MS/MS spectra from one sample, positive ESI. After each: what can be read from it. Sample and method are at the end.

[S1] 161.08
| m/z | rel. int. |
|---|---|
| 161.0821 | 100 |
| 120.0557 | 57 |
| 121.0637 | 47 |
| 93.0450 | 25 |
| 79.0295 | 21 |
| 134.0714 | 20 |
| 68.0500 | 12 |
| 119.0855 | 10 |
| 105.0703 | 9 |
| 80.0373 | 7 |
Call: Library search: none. No formula scored well. Small ions: 93.0450 C5H5N2+, 79.0295 C4H3N2+, 68.0500 C4H6N+. Elutes at 660 s.

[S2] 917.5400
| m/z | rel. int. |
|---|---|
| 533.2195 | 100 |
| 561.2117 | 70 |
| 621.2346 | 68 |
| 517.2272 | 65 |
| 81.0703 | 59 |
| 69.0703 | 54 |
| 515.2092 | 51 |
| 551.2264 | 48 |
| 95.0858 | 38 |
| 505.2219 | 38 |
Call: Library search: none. No formula scored well. Small ions: 95.0858 C7H11+, 81.0703 C6H9+, 69.0703 C5H9+. Elutes at 660 s.

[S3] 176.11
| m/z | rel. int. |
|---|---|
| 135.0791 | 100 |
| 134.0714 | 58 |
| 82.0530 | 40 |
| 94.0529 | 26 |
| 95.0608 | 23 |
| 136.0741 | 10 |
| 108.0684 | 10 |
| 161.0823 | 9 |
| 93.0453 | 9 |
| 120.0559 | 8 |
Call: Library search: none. No formula scored well. Elutes at 657 s.

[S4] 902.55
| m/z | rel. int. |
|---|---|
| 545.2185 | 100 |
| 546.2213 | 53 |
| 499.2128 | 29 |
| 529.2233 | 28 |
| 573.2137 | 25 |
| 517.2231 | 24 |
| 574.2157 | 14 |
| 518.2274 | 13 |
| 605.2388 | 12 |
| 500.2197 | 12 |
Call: Ion C55H73N4O7+, likely [M+H]+ of C55H72N4O7; structure open. The selected precursor is its M+1 isotope peak. Estimated probability 0.81. Elutes at 657 s.

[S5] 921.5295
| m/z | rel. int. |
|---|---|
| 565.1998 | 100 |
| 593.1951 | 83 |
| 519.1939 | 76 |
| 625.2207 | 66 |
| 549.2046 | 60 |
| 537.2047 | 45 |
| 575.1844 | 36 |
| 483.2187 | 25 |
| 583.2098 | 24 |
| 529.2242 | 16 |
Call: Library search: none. No formula scored well. Elutes at 651 s.

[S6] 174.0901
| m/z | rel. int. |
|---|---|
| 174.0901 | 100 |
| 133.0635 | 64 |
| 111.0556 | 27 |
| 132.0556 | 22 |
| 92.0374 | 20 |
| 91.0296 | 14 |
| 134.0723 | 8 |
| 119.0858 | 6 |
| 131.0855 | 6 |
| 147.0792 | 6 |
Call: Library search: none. No formula scored well. Small ions: 132.0556 C7H6N3+, 131.0855 C10H11+, 119.0858 C9H11+. Elutes at 657 s.

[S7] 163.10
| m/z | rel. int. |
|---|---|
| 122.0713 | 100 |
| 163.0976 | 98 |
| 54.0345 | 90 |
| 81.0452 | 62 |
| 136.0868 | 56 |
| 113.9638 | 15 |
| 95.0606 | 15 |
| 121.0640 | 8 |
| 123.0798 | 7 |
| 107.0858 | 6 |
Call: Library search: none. No formula scored well. Small ions: 95.0606 C5H7N2+, 81.0452 C4H5N2+, 54.0345 C3H4N+. Elutes at 653 s.

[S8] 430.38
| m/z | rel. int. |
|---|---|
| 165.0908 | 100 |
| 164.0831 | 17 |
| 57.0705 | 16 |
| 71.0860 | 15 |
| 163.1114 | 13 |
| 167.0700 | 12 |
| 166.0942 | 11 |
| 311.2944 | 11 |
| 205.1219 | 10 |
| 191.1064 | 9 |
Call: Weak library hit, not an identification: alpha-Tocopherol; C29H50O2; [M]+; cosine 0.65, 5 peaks. No formula scored well. Small ions: 71.0860 C5H11+, 57.0705 C4H9+. Elutes at 659 s.

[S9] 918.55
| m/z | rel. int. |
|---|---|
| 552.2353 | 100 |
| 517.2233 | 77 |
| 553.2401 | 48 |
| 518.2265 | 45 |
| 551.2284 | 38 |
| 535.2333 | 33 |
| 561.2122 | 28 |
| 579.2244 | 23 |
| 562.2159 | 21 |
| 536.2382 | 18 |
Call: Best ion formula, uncertain: C55H73N4O8+. Likely class: Tetrapyrroles and derivatives. The selected precursor is its M+1 isotope peak. Estimated probability 0.70. Elutes at 651 s.

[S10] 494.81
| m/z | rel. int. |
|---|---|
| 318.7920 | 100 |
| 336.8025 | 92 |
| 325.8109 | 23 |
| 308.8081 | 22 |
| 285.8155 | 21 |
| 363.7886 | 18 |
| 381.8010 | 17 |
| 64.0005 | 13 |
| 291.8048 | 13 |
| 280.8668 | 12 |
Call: Reads as inorganic or metal-containing ion. Estimated probability 0.80. Elutes at 655 s.

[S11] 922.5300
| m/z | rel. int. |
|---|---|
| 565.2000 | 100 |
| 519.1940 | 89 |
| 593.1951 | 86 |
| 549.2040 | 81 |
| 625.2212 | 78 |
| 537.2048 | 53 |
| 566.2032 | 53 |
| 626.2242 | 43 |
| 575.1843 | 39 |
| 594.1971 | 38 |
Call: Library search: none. No formula scored well. Elutes at 655 s.

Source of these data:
Sample origin: Euphorbiaceae
MS platform: Q-Exactive Plus
Study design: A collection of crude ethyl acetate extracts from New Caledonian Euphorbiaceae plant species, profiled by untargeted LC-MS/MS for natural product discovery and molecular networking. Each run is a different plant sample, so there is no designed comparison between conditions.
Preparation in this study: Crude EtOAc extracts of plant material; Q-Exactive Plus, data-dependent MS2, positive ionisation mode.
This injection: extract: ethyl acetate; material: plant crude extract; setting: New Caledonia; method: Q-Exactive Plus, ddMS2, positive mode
Data set: New Caledonian Euphorbiaceae part1
